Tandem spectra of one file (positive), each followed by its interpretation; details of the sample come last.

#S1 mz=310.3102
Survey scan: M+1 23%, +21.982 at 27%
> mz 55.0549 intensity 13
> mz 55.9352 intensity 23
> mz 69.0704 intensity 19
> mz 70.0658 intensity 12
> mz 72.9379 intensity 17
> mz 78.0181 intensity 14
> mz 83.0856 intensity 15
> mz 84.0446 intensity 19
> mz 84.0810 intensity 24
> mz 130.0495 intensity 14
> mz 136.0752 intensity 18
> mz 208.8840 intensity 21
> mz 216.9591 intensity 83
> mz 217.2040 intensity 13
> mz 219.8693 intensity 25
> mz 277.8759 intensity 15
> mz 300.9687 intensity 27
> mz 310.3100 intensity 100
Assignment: Tentative composition C20H40NO+. This spectrum alone may not be enough to confirm it. Eluted at 148 s. Energy setting: 40.

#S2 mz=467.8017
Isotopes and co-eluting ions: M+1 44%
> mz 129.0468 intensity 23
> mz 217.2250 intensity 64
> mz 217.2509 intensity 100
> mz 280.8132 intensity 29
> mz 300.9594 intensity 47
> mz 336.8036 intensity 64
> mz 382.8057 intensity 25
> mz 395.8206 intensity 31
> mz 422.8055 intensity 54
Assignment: Likely inorganic or metal-containing ion. Eluted at 148 s. Energy setting: 40.

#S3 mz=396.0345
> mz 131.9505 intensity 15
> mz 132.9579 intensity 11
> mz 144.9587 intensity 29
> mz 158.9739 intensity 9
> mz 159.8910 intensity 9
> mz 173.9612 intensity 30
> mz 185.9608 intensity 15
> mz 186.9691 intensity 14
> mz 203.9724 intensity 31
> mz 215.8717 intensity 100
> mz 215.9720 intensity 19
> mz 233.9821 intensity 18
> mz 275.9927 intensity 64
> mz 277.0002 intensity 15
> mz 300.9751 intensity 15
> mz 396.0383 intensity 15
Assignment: Likely inorganic or metal-containing ion. Eluted at 147 s. Energy setting: 40.

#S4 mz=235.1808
> mz 55.9350 intensity 6
> mz 57.0705 intensity 3
> mz 58.0658 intensity 5 <C3H8N+>
> mz 70.0657 intensity 2
> mz 71.9299 intensity 3
> mz 72.0814 intensity 22 <C4H10N+>
> mz 72.9377 intensity 9
> mz 84.9599 intensity 3
> mz 86.0969 intensity 100 <C5H12N+>
> mz 88.0761 intensity 5 <C4H10NO+>
> mz 90.9480 intensity 7
> mz 110.0717 intensity 14
> mz 116.9632 intensity 3
> mz 118.0867 intensity 18
> mz 118.9423 intensity 3
> mz 146.0599 intensity 7
> mz 158.9742 intensity 3
> mz 160.0755 intensity 17
> mz 162.1024 intensity 3
> mz 174.9008 intensity 3
> mz 174.9914 intensity 3
> mz 189.1030 intensity 3
> mz 189.9564 intensity 4
> mz 190.1439 intensity 4
> mz 192.9119 intensity 4
> mz 217.9509 intensity 3
> mz 220.9068 intensity 7
> mz 235.1798 intensity 35 <C14H23N2O+ precursor>
Assignment: C14H23N2O+; most likely C14H22N2O as [M+H]+. No structure assigned. Likely class: Carboxylic acids and derivatives. The spectrum may be mixed. Eluted at 148 s. Energy setting: 40.

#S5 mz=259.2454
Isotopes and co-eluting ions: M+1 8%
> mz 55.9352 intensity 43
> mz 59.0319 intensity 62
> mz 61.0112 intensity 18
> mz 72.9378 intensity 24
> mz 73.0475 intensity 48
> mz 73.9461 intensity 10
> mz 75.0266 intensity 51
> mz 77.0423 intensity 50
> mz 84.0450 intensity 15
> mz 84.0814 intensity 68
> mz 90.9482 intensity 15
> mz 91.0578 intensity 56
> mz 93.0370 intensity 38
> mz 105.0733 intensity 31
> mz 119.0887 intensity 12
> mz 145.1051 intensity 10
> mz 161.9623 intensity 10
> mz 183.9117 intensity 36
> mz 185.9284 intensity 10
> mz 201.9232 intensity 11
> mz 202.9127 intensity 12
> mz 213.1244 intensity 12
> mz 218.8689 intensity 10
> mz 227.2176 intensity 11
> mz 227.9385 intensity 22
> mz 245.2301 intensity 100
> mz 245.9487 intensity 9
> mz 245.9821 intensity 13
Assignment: Unknown. Eluted at 148 s. Energy setting: 40.

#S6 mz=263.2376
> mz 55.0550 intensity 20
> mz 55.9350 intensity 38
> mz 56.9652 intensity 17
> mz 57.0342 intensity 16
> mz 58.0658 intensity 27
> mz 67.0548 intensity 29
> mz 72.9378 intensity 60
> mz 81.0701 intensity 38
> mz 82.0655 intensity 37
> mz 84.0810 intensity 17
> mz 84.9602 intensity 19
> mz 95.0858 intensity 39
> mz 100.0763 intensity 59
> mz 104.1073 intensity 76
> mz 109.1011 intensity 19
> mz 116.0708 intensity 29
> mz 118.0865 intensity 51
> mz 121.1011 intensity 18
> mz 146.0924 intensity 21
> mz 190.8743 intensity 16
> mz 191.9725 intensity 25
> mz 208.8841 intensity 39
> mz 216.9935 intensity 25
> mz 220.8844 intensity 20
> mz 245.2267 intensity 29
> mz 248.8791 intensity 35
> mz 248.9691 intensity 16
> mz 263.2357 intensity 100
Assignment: Losses from the precursor: H2O to 245.2267. By mass alone: 121.1011 C9H13+, 109.1011 C8H13+, 95.0858 C7H11+, 81.0701 C6H9+, 67.0548 C5H7+, 58.0658 C3H8N+, 57.0342 C3H5O+, 55.0550 C4H7+. The spectrum may be mixed. Eluted at 146 s. Energy setting: 40.

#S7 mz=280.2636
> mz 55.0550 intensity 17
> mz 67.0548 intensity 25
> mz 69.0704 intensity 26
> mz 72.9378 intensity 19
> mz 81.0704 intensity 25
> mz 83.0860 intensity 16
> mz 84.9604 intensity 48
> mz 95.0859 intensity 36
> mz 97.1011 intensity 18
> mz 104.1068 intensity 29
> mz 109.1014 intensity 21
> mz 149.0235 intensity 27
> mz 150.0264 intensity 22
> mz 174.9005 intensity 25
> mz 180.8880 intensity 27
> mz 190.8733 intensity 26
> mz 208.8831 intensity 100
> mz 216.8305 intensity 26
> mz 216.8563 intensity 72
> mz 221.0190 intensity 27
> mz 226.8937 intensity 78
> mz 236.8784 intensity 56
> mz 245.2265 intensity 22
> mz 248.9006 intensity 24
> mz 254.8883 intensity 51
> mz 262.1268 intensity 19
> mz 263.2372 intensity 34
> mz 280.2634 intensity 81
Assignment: Tentative composition C18H34NO+. This spectrum alone may not be enough to confirm it. Some main peaks are unassigned, so the spectrum may be mixed. The spectrum may be mixed. Eluted at 146 s. Energy setting: 40.

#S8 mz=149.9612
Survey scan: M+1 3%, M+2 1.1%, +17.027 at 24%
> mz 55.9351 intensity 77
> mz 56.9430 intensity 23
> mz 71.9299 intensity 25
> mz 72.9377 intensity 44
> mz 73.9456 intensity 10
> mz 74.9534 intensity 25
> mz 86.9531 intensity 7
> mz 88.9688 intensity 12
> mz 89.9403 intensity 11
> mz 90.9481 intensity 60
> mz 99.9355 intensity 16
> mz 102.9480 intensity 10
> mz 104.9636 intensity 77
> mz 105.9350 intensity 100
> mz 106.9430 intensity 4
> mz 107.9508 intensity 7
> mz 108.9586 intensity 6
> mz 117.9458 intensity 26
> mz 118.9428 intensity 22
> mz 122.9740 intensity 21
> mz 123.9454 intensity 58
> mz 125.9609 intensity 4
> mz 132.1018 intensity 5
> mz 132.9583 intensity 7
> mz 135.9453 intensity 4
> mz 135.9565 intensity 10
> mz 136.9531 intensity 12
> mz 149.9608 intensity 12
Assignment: Likely inorganic or metal-containing ion. Eluted at 146 s. Energy setting: 40.

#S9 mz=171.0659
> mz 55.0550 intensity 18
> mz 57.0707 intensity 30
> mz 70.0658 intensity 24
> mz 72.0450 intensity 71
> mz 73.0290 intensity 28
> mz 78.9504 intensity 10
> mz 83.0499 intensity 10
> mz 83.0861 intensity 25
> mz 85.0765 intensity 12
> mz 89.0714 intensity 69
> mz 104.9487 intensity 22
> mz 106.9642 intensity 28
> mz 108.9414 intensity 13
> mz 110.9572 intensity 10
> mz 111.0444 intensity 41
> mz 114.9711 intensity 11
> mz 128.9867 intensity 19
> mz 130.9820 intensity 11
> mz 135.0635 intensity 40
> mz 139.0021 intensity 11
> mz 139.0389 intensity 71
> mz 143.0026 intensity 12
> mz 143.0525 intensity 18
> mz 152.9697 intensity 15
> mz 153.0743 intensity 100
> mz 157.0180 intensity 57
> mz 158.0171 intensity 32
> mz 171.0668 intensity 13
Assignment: Losses from the precursor: C2H4O2 to 111.0444. By mass alone: 111.0444 C6H7O2+, 89.0714 C3H9N2O+, 83.0861 C6H11+, 83.0499 C5H7O+, 73.0290 C3H5O2+, 57.0707 C4H9+. The spectrum may be mixed. Eluted at 147 s. Energy setting: 40.

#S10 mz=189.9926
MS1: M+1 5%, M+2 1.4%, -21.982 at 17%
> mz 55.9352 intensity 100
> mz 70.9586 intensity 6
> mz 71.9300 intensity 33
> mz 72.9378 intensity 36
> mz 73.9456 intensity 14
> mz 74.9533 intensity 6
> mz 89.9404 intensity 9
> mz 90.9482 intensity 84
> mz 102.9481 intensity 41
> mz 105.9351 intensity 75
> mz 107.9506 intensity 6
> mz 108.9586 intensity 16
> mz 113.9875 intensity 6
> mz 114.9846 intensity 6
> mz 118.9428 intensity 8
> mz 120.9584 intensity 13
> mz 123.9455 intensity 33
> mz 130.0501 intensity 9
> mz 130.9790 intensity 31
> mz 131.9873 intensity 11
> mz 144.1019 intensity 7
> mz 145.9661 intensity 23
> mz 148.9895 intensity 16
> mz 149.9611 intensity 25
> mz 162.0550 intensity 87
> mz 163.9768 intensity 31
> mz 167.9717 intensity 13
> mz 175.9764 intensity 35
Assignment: Likely inorganic or metal-containing ion. Eluted at 149 s. Energy setting: 40.

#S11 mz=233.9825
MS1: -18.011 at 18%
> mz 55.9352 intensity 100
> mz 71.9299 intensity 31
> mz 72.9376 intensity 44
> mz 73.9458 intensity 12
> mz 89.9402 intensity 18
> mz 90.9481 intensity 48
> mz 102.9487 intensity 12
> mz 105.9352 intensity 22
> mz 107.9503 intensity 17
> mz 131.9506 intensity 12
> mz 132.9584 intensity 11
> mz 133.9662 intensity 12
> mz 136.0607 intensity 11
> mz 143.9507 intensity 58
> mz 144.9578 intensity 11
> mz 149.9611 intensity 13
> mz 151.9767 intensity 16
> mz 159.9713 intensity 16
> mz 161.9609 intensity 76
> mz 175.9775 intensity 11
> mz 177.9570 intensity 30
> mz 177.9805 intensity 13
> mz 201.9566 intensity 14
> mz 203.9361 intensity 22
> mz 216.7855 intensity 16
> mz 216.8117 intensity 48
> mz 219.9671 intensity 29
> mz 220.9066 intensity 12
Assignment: Likely inorganic or metal-containing ion. Eluted at 147 s. Energy setting: 40.

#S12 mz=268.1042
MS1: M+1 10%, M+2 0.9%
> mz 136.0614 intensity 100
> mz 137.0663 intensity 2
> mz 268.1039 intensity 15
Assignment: [M+H]+ of C10H13N5O4, probably Adenosine, Nc1ncnc2c1ncn2C1OC(CO)C(O)C1O. Eluted at 147 s. Energy setting: 40.
Chance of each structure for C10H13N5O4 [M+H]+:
Adenosine, Nc1ncnc2c1ncn2C1OC(CO)C(O)C1O 75%
other 25%

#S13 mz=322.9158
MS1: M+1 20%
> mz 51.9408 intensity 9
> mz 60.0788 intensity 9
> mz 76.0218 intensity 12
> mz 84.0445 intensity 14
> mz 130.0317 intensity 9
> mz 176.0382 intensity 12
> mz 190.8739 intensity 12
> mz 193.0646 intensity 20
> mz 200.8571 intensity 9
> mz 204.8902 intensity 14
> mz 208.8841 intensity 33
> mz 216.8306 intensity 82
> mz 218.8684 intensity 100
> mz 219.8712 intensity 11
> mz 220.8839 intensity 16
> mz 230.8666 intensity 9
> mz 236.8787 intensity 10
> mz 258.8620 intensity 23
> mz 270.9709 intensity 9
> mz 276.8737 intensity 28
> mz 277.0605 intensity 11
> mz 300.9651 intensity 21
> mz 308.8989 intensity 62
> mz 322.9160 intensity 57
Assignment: Likely inorganic or metal-containing ion. Eluted at 146 s. Energy setting: 40.

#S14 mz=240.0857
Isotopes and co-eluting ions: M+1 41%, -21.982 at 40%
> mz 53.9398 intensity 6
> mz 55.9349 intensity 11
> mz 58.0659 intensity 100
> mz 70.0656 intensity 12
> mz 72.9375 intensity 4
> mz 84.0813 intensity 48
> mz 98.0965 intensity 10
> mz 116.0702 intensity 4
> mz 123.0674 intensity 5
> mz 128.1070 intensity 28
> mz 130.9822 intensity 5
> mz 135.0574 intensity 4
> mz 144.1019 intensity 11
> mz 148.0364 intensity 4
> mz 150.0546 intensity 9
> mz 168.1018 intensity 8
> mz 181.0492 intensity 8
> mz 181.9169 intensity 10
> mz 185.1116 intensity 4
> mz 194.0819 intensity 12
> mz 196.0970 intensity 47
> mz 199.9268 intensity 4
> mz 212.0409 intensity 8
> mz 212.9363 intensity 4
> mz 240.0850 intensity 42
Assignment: Losses from the precursor: CO2 to 196.0970, CH2O2 to 194.0819. By mass alone: 128.1070 C7H14NO+, 98.0965 C6H12N+, 84.0813 C5H10N+, 70.0656 C4H8N+, 58.0659 C3H8N+. Often a marker: 84.0813 (lysine or pipecolate immonium); isomers are possible. Eluted at 145 s. Energy setting: 40.

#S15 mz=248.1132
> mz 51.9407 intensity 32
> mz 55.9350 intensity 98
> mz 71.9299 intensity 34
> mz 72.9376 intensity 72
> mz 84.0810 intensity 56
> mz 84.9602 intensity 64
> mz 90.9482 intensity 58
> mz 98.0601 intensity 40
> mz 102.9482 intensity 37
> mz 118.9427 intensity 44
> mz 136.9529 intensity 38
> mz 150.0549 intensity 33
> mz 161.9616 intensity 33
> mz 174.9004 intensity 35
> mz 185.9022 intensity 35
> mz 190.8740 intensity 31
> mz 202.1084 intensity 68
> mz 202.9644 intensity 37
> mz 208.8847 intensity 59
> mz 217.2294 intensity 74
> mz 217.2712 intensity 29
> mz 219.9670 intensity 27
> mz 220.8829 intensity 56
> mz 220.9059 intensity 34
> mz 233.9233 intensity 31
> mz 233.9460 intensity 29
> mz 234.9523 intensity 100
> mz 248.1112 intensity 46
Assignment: Losses from the precursor: CH2O2 to 202.1084. By mass alone: 98.0601 C5H8NO+, 84.0810 C5H10N+. Often a marker: 84.0810 (lysine or pipecolate immonium); isomers are possible. The spectrum may be mixed. Eluted at 148 s. Energy setting: 40.

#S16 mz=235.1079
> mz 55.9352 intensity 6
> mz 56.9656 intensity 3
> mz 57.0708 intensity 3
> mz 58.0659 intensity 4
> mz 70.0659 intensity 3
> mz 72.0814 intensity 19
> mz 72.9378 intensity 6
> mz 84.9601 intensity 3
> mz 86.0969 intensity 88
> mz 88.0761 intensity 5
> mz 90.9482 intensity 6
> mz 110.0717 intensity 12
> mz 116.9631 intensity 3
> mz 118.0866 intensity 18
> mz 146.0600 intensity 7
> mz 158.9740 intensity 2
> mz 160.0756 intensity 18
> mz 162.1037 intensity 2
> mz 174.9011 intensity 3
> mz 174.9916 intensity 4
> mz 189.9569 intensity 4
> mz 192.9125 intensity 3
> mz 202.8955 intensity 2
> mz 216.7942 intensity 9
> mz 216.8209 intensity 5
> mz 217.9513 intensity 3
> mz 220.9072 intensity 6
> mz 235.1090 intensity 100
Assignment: Tentative composition C12H15N2O3+. This scan alone may not settle the call. The spectrum may be mixed. Eluted at 146 s. Energy setting: 40.

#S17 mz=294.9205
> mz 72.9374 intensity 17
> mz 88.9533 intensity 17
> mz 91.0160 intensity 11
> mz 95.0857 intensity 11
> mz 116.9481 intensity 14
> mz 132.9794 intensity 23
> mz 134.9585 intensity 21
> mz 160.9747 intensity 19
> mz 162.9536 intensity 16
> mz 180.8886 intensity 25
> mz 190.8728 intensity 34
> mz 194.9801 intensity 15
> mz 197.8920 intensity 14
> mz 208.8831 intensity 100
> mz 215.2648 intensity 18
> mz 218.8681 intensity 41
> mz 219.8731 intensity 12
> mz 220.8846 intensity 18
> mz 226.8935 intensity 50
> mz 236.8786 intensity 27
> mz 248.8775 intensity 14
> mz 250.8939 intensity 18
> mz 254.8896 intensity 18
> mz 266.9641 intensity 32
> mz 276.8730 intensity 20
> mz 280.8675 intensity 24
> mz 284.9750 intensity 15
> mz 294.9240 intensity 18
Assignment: Likely inorganic or metal-containing ion. The spectrum may be mixed. Eluted at 148 s. Energy setting: 40.

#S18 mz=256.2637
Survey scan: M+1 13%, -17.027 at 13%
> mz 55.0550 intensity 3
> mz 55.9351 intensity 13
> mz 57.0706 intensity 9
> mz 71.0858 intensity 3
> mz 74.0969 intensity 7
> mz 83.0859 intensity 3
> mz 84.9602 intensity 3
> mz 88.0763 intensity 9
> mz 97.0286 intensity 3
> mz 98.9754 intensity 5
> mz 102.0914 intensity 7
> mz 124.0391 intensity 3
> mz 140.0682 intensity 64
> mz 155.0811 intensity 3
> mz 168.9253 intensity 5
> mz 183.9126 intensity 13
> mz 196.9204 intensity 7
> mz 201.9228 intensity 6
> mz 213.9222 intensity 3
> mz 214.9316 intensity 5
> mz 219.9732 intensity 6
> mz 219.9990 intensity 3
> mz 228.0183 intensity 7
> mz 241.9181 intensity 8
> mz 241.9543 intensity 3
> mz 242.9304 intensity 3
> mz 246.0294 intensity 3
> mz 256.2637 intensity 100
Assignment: C16H34NO+; most likely C16H33NO as [M+H]+. No structure assigned. Eluted at 146 s. Energy setting: 40.

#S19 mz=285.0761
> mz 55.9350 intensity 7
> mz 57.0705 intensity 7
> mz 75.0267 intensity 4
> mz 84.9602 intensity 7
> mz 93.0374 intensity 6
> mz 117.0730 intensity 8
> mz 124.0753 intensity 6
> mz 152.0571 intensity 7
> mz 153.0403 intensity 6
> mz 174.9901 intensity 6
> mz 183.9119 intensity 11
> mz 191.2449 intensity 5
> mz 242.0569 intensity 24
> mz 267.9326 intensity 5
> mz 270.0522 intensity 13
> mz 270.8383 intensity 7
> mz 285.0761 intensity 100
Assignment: Tentative composition C16H13O5+. Eluted at 146 s. Energy setting: 40.

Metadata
Organism or sample type: Triticum aestivum
Acquired on: Thermo Q Exactive HF-X Orbitrap
Sample metadata: extract: 80% methanol; method: positive polarity, C18; strain: Zhoumai 22; material: grain; cultivar: ZM22; sample source: wheat grains
Project: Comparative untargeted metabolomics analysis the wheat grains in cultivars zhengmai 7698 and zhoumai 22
